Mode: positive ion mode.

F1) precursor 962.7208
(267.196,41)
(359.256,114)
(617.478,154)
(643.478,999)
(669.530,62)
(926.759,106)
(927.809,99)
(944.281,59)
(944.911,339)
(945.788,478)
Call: Ion formula probably C63H96NO6+. (p = 0.79). RT = 24.9 min.
Peak formulas, by exact mass: 643.478 C39H65NO6+• | 617.478 C38H65O6+ | 267.196 C16H27O3+

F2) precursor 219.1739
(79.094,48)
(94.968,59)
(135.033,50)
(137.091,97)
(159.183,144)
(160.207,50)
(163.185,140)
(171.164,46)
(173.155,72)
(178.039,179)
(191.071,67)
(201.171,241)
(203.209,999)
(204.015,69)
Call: Ion formula probably C15H23O+. A better scan would help confirm this. Some main peaks are unassigned, so the spectrum may be mixed. RT = 14.5 min

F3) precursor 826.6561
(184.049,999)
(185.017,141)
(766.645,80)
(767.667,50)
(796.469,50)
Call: Ion formula probably C48H91NO7P+. What was isolated is the M+2 isotope of that ion. (p = 0.57). RT = 22.8 min

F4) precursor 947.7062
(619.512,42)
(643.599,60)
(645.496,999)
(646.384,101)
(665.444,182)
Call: The ion is C61H96NaO6+. Another ion of the same compound would help confirm this. RT = 26.1 min

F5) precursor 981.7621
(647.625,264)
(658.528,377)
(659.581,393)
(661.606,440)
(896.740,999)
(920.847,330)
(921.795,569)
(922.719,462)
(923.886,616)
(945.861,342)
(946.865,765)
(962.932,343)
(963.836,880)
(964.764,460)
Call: Ion formula probably C63H101N2O6+. Another ion of the same compound would help confirm this. RT = 25.5 min

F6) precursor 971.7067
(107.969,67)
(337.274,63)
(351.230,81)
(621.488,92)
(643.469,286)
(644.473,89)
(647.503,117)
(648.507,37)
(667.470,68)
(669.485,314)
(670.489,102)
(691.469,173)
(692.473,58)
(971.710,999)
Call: Ion formula probably C63H96NaO6+. RT = 25.8 min.
Peak formulas, by exact mass: 971.710 C63H96NaO6+ (precursor) | 621.488 C41H65O4+ | 351.230 C22H32NaO2+ | 337.274 C21H37O3+

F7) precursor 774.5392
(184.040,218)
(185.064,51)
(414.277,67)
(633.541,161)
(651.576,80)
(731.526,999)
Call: Ion formula probably C43H78NNaO7P+. A better scan would help confirm this. RT = 21.8 min

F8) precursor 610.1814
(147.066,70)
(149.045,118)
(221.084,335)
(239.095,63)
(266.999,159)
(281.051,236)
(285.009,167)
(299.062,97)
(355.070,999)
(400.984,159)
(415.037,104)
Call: Fragments with one fitting formula: 149.045 C5H9O5+, 147.066 C6H11O4+. RT = 20.3 min

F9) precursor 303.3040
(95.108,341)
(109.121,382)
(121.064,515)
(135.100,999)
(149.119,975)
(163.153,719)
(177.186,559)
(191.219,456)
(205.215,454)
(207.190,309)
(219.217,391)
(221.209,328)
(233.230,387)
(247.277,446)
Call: The ion is C22H39+. A better scan would help confirm this. Some main peaks are unassigned, so the spectrum may be mixed. RT = 13.8 min

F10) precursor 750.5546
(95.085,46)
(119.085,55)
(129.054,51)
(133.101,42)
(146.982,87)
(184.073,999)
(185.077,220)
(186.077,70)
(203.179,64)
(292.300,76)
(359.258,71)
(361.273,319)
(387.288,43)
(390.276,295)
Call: Fragments with one fitting formula: 129.054 C6H9O3+, 119.085 C9H11+. RT = 21.0 min

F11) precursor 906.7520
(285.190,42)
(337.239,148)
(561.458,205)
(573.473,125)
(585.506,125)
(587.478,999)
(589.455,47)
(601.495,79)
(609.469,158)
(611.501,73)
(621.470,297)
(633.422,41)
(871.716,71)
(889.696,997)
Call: Ion formula probably C58H100NO6+. RT = 26.4 min

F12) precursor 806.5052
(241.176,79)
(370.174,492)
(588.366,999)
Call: C48H69N3NaO6+; most likely C48H69N3O6 as [M+Na]+. No structure assigned. A better scan would help confirm this. (p = 0.75). RT = 14.3 min.
Structure candidates for C48H69N3O6 [M+Na]+, most likely first: Irganox 3114, CC(C)(C)c1cc(Cn2c(=O)n(Cc3cc(C(C)(C)C)c(O)c(C(C)(C)C)c3)c(=O)n(Cc3cc(C(C)(C)C)c(O)c(C(C)(C)C)c3)c2=O)cc(C(C)(C)C)c1O: 0.30 | none of these: 0.70
Peak formulas, by exact mass: 588.366 C35H51NNaO5+ | 370.174 C18H25N3NaO4+

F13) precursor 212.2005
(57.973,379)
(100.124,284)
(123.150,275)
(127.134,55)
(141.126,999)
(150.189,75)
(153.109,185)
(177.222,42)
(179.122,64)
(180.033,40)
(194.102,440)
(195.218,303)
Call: Ion formula probably C13H26NO+. Some main peaks are unassigned, so the spectrum may be mixed. RT = 33.2 min

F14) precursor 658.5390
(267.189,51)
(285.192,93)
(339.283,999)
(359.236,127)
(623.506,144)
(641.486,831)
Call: The ion is C41H72NO5+. A better scan would help confirm this. Some main peaks are unassigned, so the spectrum may be mixed. RT = 21.1 min

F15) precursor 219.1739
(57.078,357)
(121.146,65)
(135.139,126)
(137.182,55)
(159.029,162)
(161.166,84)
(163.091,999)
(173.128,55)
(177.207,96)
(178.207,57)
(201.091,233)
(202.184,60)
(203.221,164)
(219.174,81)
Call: Unknown. RT = 12.5 min

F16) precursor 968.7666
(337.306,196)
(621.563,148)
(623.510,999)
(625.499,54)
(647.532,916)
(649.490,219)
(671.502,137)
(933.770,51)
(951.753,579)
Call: The ion is C63H102NO6+. RT = 26.2 min

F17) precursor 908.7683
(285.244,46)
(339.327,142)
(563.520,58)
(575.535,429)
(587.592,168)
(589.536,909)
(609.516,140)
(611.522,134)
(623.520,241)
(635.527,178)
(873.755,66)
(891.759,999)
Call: Ion formula probably C58H102NO6+. RT = 26.8 min

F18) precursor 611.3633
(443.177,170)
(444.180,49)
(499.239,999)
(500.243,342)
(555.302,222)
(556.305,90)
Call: Ion formula probably C40H52O3P+. Likely class: Benzene and substituted derivatives. (p = 0.66). RT = 15.6 min.
Structure candidates for C40H51O3P [M+H]+, most likely first: CC(C)(C)c1ccc(OP(Oc2ccc(-c3ccccc3)cc2)Oc2ccc(C(C)(C)C)cc2C(C)(C)C)c(C(C)(C)C)c1 (in silico): 0.10 | none of these: 0.90
Peak formulas, by exact mass: 555.302 C36H44O3P+ | 499.239 C32H36O3P+ | 443.177 C28H28O3P+

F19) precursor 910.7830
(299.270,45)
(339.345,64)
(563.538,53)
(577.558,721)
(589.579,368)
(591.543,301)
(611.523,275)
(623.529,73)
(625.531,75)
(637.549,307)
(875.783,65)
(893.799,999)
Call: Ion formula probably C58H104NO6+. RT = 27.2 min

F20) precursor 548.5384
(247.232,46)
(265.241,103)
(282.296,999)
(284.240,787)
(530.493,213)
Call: Ion formula probably C36H70NO2+. A better scan would help confirm this. Some main peaks are unassigned, so the spectrum may be mixed. RT = 24.5 min

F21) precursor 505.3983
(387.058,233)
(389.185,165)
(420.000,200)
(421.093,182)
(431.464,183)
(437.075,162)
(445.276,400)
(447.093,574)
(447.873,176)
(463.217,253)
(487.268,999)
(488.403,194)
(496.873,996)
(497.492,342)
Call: Ion formula probably C30H53N2O4+. A better scan would help confirm this. Some main peaks are unassigned, so the spectrum may be mixed. RT = 33.2 min

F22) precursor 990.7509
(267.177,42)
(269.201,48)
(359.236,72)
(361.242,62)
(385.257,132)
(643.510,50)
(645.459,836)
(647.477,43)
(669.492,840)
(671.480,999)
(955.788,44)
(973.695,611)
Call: Ion formula probably C65H100NO6+. RT = 25.6 min

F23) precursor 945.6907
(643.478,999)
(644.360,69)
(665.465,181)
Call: The ion is C61H94NaO6+. A better scan would help confirm this. RT = 25.6 min

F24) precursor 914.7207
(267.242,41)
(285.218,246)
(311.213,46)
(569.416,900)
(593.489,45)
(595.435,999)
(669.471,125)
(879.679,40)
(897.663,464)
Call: Ion formula probably C59H96NO6+. RT = 25.6 min

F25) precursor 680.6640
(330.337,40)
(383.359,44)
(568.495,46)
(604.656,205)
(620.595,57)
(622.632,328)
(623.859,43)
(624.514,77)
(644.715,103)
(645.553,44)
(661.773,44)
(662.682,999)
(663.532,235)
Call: Likely inorganic or metal-containing ion. (p = 0.65). RT = 24.4 min

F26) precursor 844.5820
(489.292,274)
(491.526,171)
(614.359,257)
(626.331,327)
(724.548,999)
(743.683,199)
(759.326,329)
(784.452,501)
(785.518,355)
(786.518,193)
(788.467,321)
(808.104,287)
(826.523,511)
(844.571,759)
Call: Ion formula probably C49H83NO8P+. A better scan would help confirm this. RT = 14.4 min

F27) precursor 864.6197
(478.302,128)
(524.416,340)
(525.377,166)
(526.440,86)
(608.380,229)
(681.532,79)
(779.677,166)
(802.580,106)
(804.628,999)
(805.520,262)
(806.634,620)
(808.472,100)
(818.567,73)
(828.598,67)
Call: Ion formula probably C46H90NO11S+. A better scan would help confirm this. RT = 17.3 min

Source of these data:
Organism: Homo sapiens
Sample metadata: method: LC-MS positive mode, Orbitrap Velos, CSH column; material: plasma; extract: modified Folch chloroform/methanol
Project: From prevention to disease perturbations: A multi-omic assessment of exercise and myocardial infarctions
